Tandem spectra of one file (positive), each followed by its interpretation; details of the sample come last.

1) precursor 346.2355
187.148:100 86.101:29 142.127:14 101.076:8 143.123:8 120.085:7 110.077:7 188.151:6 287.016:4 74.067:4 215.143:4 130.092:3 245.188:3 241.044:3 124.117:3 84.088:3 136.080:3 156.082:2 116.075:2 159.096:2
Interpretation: Best ion formula, uncertain: C16H32N3O5+. A better scan would help confirm this. Estimated probability 0.67. It comes off at 3.2 min.

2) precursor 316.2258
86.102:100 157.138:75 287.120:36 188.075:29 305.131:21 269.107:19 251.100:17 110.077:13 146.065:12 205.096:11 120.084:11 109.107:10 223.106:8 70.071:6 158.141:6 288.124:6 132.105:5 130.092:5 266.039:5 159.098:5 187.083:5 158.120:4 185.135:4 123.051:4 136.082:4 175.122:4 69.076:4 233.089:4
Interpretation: Best ion formula, uncertain: C15H30N3O4+. A better scan would help confirm this. Some main peaks are unassigned, so the spectrum may be mixed. It comes off at 3.3 min.

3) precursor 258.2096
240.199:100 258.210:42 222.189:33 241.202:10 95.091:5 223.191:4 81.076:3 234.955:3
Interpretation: Precursor loses H2O to 240.199, 2 H2O to 222.189. Best ion formula, uncertain: C14H28NO3+. A better scan would help confirm this. Estimated probability 0.75. It comes off at 3.3 min.
Chance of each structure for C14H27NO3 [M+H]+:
CC1NC(CCCCCCCC(=O)O)CCC1O, p=15%
something else, p=85%

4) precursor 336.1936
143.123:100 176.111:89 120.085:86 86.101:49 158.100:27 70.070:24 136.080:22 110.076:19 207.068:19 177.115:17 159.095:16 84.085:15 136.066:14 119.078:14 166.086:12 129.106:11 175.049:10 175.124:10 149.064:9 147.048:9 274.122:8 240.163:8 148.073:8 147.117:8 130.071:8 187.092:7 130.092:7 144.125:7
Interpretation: Main product ions: 207.068 C11H11O4+, 175.124 C11H15N2+, 148.073 C4H10N3O3+, 147.117 C11H15+. Ion C17H26N3O4+, likely [M+H]+ of C17H25N3O4; structure open. Some main peaks are unassigned, so the spectrum may be mixed. It comes off at 3.5 min.

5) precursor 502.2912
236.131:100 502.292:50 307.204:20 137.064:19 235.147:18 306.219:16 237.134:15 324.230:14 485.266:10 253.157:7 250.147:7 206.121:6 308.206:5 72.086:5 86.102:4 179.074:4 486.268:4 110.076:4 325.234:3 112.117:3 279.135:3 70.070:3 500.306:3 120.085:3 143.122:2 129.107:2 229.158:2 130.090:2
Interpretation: Fragments: 307.204 C17H27N2O3+, 236.131 C13H18NO3+. Best ion formula, uncertain: C27H40N3O6+. Estimated probability 0.60. It comes off at 3.5 min.
Chance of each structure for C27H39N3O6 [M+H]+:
COc1cc(CCC(=O)NCCCN(CCCCN)C(=O)CCc2ccc(O)c(OC)c2)ccc1O (in silico), p=9%
COc1cc(CCC(=O)NCCCCNCCCNC(=O)CCc2ccc(O)c(OC)c2)ccc1O (in silico), p=4%
something else, p=87%

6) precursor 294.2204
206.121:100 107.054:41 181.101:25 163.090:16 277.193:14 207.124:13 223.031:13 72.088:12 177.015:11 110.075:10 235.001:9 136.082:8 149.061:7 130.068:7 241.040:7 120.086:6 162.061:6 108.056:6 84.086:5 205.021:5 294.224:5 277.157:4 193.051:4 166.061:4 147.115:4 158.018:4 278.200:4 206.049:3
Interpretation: Precursor loses NH3 to 277.193. Fragment formulas: 277.193 C16H25N2O2+, 149.061 C9H9O2+. Best ion formula, uncertain: C16H28N3O2+. Some main peaks are unassigned, so the spectrum may be mixed. It comes off at 3.4 min.

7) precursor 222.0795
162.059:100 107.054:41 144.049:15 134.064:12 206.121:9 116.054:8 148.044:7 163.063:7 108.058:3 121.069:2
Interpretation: Precursor loses C2H4O2 to 162.059. Fragment formulas: 162.059 C6H12NO2S+, 144.049 C6H10NOS+, 107.054 C4H11OS+. Ion C8H16NO4S+, likely [M+H]+ of C8H15NO4S; structure open. Estimated probability 0.80. It comes off at 3.3 min.

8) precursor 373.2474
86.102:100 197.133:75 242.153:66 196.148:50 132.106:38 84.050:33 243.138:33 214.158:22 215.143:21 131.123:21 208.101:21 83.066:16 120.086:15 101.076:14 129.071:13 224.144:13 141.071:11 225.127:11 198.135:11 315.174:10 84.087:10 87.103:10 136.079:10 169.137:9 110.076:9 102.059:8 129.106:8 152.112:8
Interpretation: Ion C17H33N4O5+, likely [M+H]+ of C17H32N4O5; structure open. Estimated probability 0.89. It comes off at 3.3 min.

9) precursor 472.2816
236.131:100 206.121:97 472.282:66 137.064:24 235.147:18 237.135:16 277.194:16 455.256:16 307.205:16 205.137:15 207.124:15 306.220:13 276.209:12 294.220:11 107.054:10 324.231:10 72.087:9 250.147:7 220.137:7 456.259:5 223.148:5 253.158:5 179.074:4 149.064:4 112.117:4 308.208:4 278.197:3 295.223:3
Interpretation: Precursor loses NH3 to 455.256. Main product ions: 277.194 C16H25N2O2+, 236.131 C13H18NO3+, 235.147 C13H19N2O2+. Best ion formula, uncertain: C26H38N3O5+. Estimated probability 0.64. It comes off at 3.4 min.
Chance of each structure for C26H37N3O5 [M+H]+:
COc1cc(CCC(=O)NCCCN(CCCCN)C(=O)CCc2ccc(O)cc2)ccc1O (in silico), p=7%
COc1cc(CCC(=O)NCCCCNCCCNC(=O)CCc2ccc(O)cc2)ccc1O (in silico), p=3%
something else, p=90%

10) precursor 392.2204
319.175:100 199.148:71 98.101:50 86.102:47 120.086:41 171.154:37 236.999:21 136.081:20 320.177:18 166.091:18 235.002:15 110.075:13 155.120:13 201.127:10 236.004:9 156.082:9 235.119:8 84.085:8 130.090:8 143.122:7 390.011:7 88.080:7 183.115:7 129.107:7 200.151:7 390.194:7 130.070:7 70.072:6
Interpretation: Best ion formula, uncertain: C20H30N3O5+. A better scan would help confirm this. It comes off at 3.4 min.

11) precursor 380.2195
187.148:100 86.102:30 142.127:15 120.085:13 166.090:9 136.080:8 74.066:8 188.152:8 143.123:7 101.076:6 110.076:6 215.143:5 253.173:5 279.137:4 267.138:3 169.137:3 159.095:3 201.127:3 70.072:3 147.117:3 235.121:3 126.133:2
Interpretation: Fragment formulas: 215.143 C15H19O+, 187.148 C14H19+. Ion C19H30N3O5+, likely [M+H]+ of C19H29N3O5; structure open. Class: Polypeptides. Estimated probability 0.90. It comes off at 3.5 min.
Chance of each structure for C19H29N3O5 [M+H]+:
Thr-Leu-Phe, CC(C)CC(NC(=O)C(N)C(C)O)C(=O)NC(Cc1ccccc1)C(=O)O, p=12%
Thr-Ile-Phe, CCC(C)C(NC(=O)C(N)C(C)O)C(=O)NC(Cc1ccccc1)C(=O)O, p=11%
something else, p=77%

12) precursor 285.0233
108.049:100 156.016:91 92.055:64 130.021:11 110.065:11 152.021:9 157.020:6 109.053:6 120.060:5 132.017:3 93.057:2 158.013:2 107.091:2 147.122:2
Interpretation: Likely Sulfachloropyridazine, Nc1ccc(S(=O)(=O)Nc2ccc(Cl)nn2)cc1 (C10H9ClN4O2S, [M+H]+). Some main peaks are unassigned, so the spectrum may be mixed. It comes off at 3.4 min.

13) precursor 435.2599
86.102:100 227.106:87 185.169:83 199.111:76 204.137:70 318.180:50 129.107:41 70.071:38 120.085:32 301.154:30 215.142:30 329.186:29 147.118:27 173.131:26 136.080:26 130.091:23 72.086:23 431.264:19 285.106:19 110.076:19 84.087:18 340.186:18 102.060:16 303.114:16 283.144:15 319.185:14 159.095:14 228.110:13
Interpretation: No formula scored well. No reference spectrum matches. It comes off at 3.2 min.

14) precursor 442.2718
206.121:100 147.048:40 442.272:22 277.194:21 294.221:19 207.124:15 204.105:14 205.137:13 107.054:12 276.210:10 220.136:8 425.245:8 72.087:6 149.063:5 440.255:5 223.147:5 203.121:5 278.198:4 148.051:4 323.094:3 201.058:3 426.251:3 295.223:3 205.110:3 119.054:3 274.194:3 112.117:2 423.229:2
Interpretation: The ion is C25H36N3O4+. A better scan would help confirm this. Some main peaks are unassigned, so the spectrum may be mixed. It comes off at 3.5 min.

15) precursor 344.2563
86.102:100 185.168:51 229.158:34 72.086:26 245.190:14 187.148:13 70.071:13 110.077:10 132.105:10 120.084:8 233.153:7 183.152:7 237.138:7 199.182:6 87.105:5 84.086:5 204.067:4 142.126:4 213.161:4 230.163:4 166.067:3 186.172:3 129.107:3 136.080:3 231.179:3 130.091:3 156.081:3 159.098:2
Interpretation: Best ion formula, uncertain: C17H34N3O4+. A better scan would help confirm this. Some main peaks are unassigned, so the spectrum may be mixed. It comes off at 3.4 min.

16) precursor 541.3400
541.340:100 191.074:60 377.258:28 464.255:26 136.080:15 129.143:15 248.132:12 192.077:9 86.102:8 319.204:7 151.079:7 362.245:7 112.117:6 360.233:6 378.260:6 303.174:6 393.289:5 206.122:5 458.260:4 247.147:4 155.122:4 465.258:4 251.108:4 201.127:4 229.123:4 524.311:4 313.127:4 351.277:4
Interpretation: Assigned ions: 464.255 C27H34N3O4+, 362.245 C20H32N3O3+, 319.204 C18H27N2O3+, 247.147 C14H19N2O2+. Ion C30H45N4O5+, likely [M+H]+ of C30H44N4O5; structure open. Estimated probability 0.73. It comes off at 3.3 min.

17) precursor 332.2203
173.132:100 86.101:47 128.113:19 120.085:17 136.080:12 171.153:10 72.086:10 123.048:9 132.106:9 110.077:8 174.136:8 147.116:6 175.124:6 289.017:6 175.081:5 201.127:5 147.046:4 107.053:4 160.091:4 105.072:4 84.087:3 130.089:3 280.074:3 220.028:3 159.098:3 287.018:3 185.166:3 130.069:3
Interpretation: Best ion formula, uncertain: C15H30N3O5+. Estimated probability 0.68. It comes off at 3.3 min.
Chance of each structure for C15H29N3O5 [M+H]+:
Ser-Leu-Leu, CC(C)CC(NC(=O)C(CC(C)C)NC(=O)C(N)CO)C(=O)O, p=15%
Ser-Ile-Ile, CCC(C)C(NC(=O)C(NC(=O)C(N)CO)C(C)CC)C(=O)O, p=4%
Thr-Val-Leu, CC(C)CC(NC(=O)C(NC(=O)C(N)C(C)O)C(C)C)C(=O)O, p=4%
Ser-Ile-Leu, CCC(C)C(NC(=O)C(N)CO)C(=O)NC(CC(C)C)C(=O)O, p=4%
Ser-Leu-Ile, CCC(C)C(NC(=O)C(CC(C)C)NC(=O)C(N)CO)C(=O)O, p=3%
something else, p=70%

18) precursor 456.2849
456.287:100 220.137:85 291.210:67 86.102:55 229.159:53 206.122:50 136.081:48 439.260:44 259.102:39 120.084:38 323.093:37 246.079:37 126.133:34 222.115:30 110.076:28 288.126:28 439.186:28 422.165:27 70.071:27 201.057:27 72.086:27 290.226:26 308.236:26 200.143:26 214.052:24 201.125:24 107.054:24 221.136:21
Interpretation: Precursor loses NH3 to 439.260. Best ion formula, uncertain: C21H38N5O6+. A better scan would help confirm this. It comes off at 3.5 min.

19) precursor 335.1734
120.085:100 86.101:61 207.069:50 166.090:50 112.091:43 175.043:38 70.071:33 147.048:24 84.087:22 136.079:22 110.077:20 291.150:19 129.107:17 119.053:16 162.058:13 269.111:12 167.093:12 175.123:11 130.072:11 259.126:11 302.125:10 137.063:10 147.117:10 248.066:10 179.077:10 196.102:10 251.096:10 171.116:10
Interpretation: Best ion formula, uncertain: C16H23N4O4+. A better scan would help confirm this. Some main peaks are unassigned, so the spectrum may be mixed. It comes off at 3.4 min.

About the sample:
Organism or sample type: Mus musculus
Mass spectrometer: impact
Sample metadata: latitude and longitude as deposited: 32.84 N, 117.26 W; treatment: Trypanosoma cruzi infection (CL+Luc); infection phase: post; material: feces; time: day 49 post-infection; extract: 50% methanol; method: LC-MS C18 positive ESI, maXis Impact; health: Chagas disease (infected)
